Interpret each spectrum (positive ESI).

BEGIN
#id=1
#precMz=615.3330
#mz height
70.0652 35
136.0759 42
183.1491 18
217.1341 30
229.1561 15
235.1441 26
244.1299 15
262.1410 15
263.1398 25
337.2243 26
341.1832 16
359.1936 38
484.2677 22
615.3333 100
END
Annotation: Low-mass fragments fit 136.0759 C8H10NO+, 70.0652 C4H8N+. Commonly read as 136.0759 (tyrosine immonium), 70.0652 (proline immonium), though other structures fit. Retention time: 5.4 min.

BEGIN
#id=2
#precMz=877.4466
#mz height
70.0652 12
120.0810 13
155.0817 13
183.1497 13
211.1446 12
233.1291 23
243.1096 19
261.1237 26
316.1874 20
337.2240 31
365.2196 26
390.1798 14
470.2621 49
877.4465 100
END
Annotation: Likely formula C44H60N8O11 ([M+H]+, ion C44H61N8O11+). Retention time: 5.4 min.
Peak assignments: m/z 70.0652 C4H8N+ | m/z 155.0817 C7H11N2O2+ | m/z 211.1446 C11H19N2O2+ | m/z 233.1291 C13H17N2O2+ | m/z 261.1237 C14H17N2O3+ | m/z 337.2240 C17H29N4O3+ | m/z 390.1798 C23H24N3O3+ | m/z 877.4465 precursor

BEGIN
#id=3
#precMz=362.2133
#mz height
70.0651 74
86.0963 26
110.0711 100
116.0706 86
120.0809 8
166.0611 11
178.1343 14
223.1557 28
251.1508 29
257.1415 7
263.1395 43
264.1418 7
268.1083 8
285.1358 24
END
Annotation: Low-mass fragments fit 116.0706 C5H10NO2+, 110.0711 C5H8N3+, 86.0963 C5H12N+, 70.0651 C4H8N+. Commonly read as 110.0711 (histidine immonium), 86.0963 (leucine or isoleucine immonium), 70.0651 (proline immonium), though other structures fit. Retention time: 5.4 min.

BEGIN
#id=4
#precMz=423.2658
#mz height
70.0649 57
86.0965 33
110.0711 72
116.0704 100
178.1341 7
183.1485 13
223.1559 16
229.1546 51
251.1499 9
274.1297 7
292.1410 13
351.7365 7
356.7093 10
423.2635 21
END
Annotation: Low-mass fragments fit 116.0704 C5H10NO2+, 110.0711 C5H8N3+, 86.0965 C5H12N+, 70.0649 C4H8N+. Commonly read as 110.0711 (histidine immonium), 86.0965 (leucine or isoleucine immonium), 70.0649 (proline immonium), though other structures fit. Retention time: 5.4 min.

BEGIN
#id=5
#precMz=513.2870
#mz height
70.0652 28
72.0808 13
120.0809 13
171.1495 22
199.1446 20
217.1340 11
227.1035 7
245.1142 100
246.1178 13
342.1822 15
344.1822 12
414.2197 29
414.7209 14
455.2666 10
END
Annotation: Low-mass fragments fit 171.1495 C9H19N2O+, 72.0808 C4H10N+, 70.0652 C4H8N+. Commonly read as 70.0652 (proline immonium), though other structures fit. Retention time: 5.5 min.

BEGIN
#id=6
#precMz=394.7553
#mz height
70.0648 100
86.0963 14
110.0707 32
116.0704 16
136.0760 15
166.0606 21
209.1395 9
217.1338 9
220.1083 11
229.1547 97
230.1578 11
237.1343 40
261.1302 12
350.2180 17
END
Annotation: Low-mass fragments fit 136.0760 C8H10NO+, 116.0704 C5H10NO2+, 110.0707 C5H8N3+, 86.0963 C5H12N+, 70.0648 C4H8N+. Commonly read as 136.0760 (tyrosine immonium), 110.0707 (histidine immonium), 70.0648 (proline immonium), though other structures fit. Retention time: 5.5 min.

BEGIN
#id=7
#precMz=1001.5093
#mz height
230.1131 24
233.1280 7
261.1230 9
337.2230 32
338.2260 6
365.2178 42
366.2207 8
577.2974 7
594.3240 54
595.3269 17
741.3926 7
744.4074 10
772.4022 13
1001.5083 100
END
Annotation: [M+H]+ of C50H68N10O12; a weak lead is CCC(C)C(NC(=O)C1CCCN1C(=O)CNC(=O)C1CCCN1C(=O)C(Cc1ccccc1)NC(=O)C1CCCN1C(=O)C(N)Cc1ccc(O)cc1)C(=O)N1CCCC1C(=O)NC(CC(N)=O)C(=O)O or something close to it. Likely class: Carboxylic acids and derivatives. Retention time: 5.5 min.
Possible structures for C50H68N10O12 [M+H]+ (probability): CCC(C)C(NC(=O)C1CCCN1C(=O)CNC(=O)C1CCCN1C(=O)C(Cc1ccccc1)NC(=O)C1CCCN1C(=O)C(N)Cc1ccc(O)cc1)C(=O)N1CCCC1C(=O)NC(CC(N)=O)C(=O)O: 0.38 | not listed: 0.62
Peak assignments: m/z 230.1131 C9H16N3O4+ | m/z 233.1280 C13H17N2O2+ | m/z 261.1230 C14H17N2O3+ | m/z 1001.5083 precursor

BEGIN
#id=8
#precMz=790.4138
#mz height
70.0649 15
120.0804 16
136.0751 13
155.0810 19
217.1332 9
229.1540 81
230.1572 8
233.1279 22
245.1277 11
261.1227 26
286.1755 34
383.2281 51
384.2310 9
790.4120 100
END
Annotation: [M+H]+ of C41H55N7O9; probably CCC(C)C(NC(=O)C1CCCN1C(=O)CNC(=O)C1CCCN1C(=O)C(Cc1ccccc1)NC(=O)C1CCCN1C(=O)C(N)Cc1ccc(O)cc1)C(=O)O or a near isomer. Retention time: 5.5 min.
Possible structures for C41H55N7O9 [M+H]+ (probability): CCC(C)C(NC(=O)C1CCCN1C(=O)CNC(=O)C1CCCN1C(=O)C(Cc1ccccc1)NC(=O)C1CCCN1C(=O)C(N)Cc1ccc(O)cc1)C(=O)O: 0.73 | not listed: 0.27
Peak assignments: m/z 70.0649 C4H8N+ | m/z 136.0751 C8H10NO+ | m/z 155.0810 C7H11N2O2+ | m/z 217.1332 C13H17N2O+ | m/z 229.1540 C11H21N2O3+ | m/z 233.1279 C13H17N2O2+ | m/z 245.1277 C14H17N2O2+ | m/z 261.1227 C14H17N2O3+ | m/z 286.1755 C13H24N3O4+ | m/z 790.4120 precursor

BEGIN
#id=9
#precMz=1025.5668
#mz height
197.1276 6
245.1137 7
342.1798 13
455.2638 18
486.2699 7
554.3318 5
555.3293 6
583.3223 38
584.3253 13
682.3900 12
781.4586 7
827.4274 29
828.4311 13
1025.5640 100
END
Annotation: Not annotated. Retention time: 5.5 min.

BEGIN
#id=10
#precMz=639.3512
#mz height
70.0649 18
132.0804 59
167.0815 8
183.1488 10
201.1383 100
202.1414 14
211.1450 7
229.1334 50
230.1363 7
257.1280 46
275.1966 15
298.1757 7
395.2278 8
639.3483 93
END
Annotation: Likely formula C33H46N6O7 ([M+H]+, ion C33H47N6O7+). Retention time: 5.5 min.
Peak assignments: m/z 70.0649 C4H8N+ | m/z 132.0804 C9H10N+ | m/z 167.0815 C8H11N2O2+ | m/z 201.1383 C13H17N2+ | m/z 229.1334 C14H17N2O+ | m/z 257.1280 C15H17N2O2+ | m/z 298.1757 C14H24N3O4+ | m/z 395.2278 C19H31N4O5+

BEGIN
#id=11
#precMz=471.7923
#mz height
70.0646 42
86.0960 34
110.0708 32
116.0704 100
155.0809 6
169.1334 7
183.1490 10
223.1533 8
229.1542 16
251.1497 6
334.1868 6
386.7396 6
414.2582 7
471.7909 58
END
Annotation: Low-mass fragments fit 169.1334 C9H17N2O+, 116.0704 C5H10NO2+, 110.0708 C5H8N3+, 86.0960 C5H12N+, 70.0646 C4H8N+. Commonly read as 110.0708 (histidine immonium), 86.0960 (leucine or isoleucine immonium), 70.0646 (proline immonium), though other structures fit. Retention time: 5.5 min.

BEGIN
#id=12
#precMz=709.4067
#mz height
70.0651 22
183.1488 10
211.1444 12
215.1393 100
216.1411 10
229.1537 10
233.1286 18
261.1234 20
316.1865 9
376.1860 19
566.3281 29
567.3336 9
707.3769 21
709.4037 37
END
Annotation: Low-mass fragments fit 70.0651 C4H8N+. Commonly read as 70.0651 (proline immonium), though other structures fit. Retention time: 5.5 min.

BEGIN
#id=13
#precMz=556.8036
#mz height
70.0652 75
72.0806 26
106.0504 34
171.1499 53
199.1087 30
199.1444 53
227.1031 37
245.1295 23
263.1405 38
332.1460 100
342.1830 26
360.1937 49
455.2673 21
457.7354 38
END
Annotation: Low-mass fragments fit 106.0504 C3H8NO3+, 72.0806 C4H10N+, 70.0652 C4H8N+. Commonly read as 70.0652 (proline immonium), though other structures fit. Retention time: 5.6 min.

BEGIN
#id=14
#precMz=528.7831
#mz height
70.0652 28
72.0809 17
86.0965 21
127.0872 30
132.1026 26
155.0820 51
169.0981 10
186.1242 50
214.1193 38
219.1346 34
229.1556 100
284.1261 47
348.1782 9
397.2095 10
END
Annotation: Low-mass fragments fit 127.0872 C6H11N2O+, 86.0965 C5H12N+, 72.0809 C4H10N+, 70.0652 C4H8N+. Commonly read as 86.0965 (leucine or isoleucine immonium), 70.0652 (proline immonium), though other structures fit. Retention time: 5.6 min.

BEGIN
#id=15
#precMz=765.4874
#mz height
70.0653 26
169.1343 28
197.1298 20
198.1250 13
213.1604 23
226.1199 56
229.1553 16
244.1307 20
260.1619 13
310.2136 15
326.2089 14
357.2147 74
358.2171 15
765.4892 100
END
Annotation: Likely formula C37H64N8O9 ([M+H]+, ion C37H65N8O9+). Retention time: 5.6 min.
Peak assignments: m/z 70.0653 C4H8N+ | m/z 169.1343 C9H17N2O+ | m/z 213.1604 C11H21N2O2+ | m/z 226.1199 C12H18O4+• | m/z 229.1553 C11H21N2O3+ | m/z 244.1307 C11H14N7+ | m/z 260.1619 C12H18N7+ | m/z 326.2089 C17H24N7+ | m/z 357.2147 C17H25N8O+ | m/z 765.4892 precursor

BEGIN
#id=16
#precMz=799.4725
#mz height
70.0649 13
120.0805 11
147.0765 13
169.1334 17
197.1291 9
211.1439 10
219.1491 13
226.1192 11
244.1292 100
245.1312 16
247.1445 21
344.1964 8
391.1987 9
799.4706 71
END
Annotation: Likely formula C40H62N8O9 ([M+H]+, ion C40H63N8O9+). Retention time: 5.6 min.
Peak assignments: m/z 70.0649 C4H8N+ | m/z 147.0765 C5H11N2O3+ | m/z 169.1334 C9H17N2O+ | m/z 197.1291 C10H17N2O2+ | m/z 211.1439 C11H19N2O2+ | m/z 219.1491 C13H19N2O+ | m/z 226.1192 C10H16N3O3+ | m/z 247.1445 C14H19N2O2+ | m/z 344.1964 C19H26N3O3+ | m/z 799.4706 precursor

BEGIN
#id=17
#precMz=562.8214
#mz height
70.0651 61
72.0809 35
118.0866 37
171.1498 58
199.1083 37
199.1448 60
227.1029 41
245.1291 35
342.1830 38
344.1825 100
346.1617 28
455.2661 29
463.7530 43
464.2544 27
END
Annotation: Low-mass fragments fit 171.1498 C9H19N2O+, 118.0866 C5H12NO2+, 72.0809 C4H10N+, 70.0651 C4H8N+. Commonly read as 70.0651 (proline immonium), though other structures fit. Retention time: 5.7 min.

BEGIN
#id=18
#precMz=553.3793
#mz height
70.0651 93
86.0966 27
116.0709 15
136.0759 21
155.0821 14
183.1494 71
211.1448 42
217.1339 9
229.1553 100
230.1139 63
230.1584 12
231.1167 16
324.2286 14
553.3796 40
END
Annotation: Likely formula C28H49N5O6 ([M+H]+, ion C28H50N5O6+). The selected precursor is its M+1 isotope peak. Retention time: 5.7 min.

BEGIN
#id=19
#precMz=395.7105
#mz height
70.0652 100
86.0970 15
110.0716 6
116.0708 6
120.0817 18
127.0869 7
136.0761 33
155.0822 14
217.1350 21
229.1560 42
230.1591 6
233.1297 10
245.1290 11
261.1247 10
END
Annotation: Low-mass fragments fit 136.0761 C8H10NO+, 127.0869 C6H11N2O+, 116.0708 C5H10NO2+, 86.0970 C5H12N+, 70.0652 C4H8N+. Commonly read as 136.0761 (tyrosine immonium), 70.0652 (proline immonium), though other structures fit. Retention time: 5.7 min.

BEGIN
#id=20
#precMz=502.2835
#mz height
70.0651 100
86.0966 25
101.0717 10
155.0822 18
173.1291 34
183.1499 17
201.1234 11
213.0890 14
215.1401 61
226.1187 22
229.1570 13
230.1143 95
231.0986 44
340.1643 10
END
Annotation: Low-mass fragments fit 86.0966 C5H12N+, 70.0651 C4H8N+. Commonly read as 86.0966 (leucine or isoleucine immonium), 70.0651 (proline immonium), though other structures fit. Retention time: 5.7 min.

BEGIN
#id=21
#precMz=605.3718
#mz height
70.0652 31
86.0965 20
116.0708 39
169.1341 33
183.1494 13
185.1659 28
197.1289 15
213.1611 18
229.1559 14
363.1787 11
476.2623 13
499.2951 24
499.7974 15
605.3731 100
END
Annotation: Low-mass fragments fit 169.1341 C9H17N2O+, 116.0708 C5H10NO2+, 86.0965 C5H12N+, 70.0652 C4H8N+. Commonly read as 86.0965 (leucine or isoleucine immonium), 70.0652 (proline immonium), though other structures fit. Retention time: 5.7 min.

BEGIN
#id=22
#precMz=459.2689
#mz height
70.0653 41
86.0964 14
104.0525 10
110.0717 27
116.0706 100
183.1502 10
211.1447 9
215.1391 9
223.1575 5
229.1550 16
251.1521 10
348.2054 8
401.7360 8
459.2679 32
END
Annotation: Low-mass fragments fit 116.0706 C5H10NO2+, 86.0964 C5H12N+, 70.0653 C4H8N+. Commonly read as 70.0653 (proline immonium), though other structures fit. Retention time: 5.7 min.

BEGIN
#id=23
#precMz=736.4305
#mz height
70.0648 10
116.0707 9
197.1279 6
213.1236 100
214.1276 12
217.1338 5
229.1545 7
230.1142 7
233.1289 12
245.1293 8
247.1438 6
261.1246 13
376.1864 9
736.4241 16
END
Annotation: Low-mass fragments fit 116.0707 C5H10NO2+, 70.0648 C4H8N+. Retention time: 5.7 min.

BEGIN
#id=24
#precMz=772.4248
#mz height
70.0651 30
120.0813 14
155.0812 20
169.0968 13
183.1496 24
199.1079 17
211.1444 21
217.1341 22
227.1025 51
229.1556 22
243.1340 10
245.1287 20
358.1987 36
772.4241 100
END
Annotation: Ion formula probably C38H58N7O10+. Retention time: 5.8 min.
Peak assignments: m/z 70.0651 C4H8N+ | m/z 155.0812 C7H11N2O2+ | m/z 169.0968 C8H13N2O2+ | m/z 199.1079 C9H15N2O3+ | m/z 211.1444 C11H19N2O2+ | m/z 217.1341 C13H17N2O+ | m/z 227.1025 C10H15N2O4+ | m/z 245.1287 C14H17N2O2+ | m/z 358.1987 C17H24N7O2+ | m/z 772.4241 precursor

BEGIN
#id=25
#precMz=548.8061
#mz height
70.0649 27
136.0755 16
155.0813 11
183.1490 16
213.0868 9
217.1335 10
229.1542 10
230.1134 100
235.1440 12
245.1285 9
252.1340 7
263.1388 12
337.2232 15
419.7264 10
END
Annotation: Low-mass fragments fit 155.0813 C7H11N2O2+, 136.0755 C8H10NO+, 70.0649 C4H8N+. Commonly read as 136.0755 (tyrosine immonium), 70.0649 (proline immonium), though other structures fit. Retention time: 5.8 min.

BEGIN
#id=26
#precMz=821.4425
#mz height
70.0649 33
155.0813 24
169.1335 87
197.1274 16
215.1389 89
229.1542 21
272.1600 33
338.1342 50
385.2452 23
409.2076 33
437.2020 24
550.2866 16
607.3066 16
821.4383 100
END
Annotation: Likely formula C38H60N8O12 ([M+H]+, ion C38H61N8O12+). Retention time: 5.8 min.
Possible structures for C38H60N8O12 [M+H]+ (probability): CC(C)CC(NC(=O)C(NC(=O)C1CCCN1C(=O)C(CCC(=O)O)NC(=O)C1CCC(=O)N1)C(C)C)C(=O)NCC(=O)N1CCCC1C(=O)NC(C(=O)O)C(C)C (in silico): 0.20 | not listed: 0.80
Peak assignments: m/z 70.0649 C4H8N+ | m/z 155.0813 C7H11N2O2+ | m/z 169.1335 C9H17N2O+ | m/z 197.1274 C10H17N2O2+ | m/z 215.1389 C10H19N2O3+ | m/z 229.1542 C11H21N2O3+ | m/z 272.1600 C12H22N3O4+ | m/z 821.4383 precursor

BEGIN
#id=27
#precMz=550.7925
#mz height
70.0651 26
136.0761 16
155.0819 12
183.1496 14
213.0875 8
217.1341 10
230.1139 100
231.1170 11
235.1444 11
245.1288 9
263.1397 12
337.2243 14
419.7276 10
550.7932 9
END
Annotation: Low-mass fragments fit 136.0761 C8H10NO+, 70.0651 C4H8N+. Commonly read as 136.0761 (tyrosine immonium), 70.0651 (proline immonium), though other structures fit. Retention time: 5.9 min.

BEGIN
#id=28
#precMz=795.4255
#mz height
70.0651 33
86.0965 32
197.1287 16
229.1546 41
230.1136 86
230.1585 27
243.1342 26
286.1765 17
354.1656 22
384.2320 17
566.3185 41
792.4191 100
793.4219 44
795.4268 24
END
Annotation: Low-mass fragments fit 86.0965 C5H12N+, 70.0651 C4H8N+. Commonly read as 86.0965 (leucine or isoleucine immonium), 70.0651 (proline immonium), though other structures fit. Retention time: 5.9 min.

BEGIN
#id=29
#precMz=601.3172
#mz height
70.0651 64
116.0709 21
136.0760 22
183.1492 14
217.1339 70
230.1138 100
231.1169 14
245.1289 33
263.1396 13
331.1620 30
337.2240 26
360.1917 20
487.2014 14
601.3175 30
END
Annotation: Low-mass fragments fit 136.0760 C8H10NO+, 116.0709 C5H10NO2+, 70.0651 C4H8N+. Commonly read as 136.0760 (tyrosine immonium), 70.0651 (proline immonium), though other structures fit. Retention time: 5.9 min.

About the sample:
Organism or sample type: Burkholderia
Acquired on: impact
This injection: extract: solid-phase extraction; strain: Burkholderia cenocepacia K56-2; genotype: wild type; medium: LB
Project: Burkholderia trimethoprim LB
